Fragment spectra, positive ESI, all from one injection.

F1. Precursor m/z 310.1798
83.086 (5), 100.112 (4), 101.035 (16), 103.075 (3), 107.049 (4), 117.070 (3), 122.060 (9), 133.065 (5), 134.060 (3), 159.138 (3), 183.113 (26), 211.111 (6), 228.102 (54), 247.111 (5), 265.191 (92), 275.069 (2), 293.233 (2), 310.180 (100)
Best ion formula, uncertain: C20H24NO2+. This scan alone may not settle the call. RT = 4.0 min

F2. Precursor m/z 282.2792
81.070 (10, C6H9+), 83.086 (12, C6H11+), 93.070 (10, C7H9+), 95.086 (14, C7H11+), 97.101 (19, C7H13+), 101.035 (15), 107.086 (18, C8H11+), 109.101 (24, C8H13+), 121.101 (17, C9H13+), 123.117 (10, C9H15+), 135.117 (21, C10H15+), 149.133 (17, C11H17+), 167.143 (7, C11H19O+), 183.113 (23), 191.179 (14), 209.190 (49, C14H25O+ (loss of C4H11N)), 265.191 (72), 282.279 (100, C18H36NO+ (precursor))
Best ion formula, uncertain: C18H36NO+. RT = 4.0 min

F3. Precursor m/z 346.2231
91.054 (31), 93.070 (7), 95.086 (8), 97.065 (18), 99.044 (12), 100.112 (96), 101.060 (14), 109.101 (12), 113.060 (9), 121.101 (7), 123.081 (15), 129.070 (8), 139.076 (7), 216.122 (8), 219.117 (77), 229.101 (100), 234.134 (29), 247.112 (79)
Best ion formula, uncertain: C17H32NO6+. Another ion of the same compound would help confirm this. RT = 3.9 min

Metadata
Species: Marinobacter
Acquired on: Q Exactive
Preparation in this study: C18 reversed-phase UHPLC on a Thermo Q Exactive, positive polarity data-dependent MS/MS.
This injection: treatment: iron 3 mM
Project: Bacterial inhibitory zone exp 20190118
Tags: bacteria
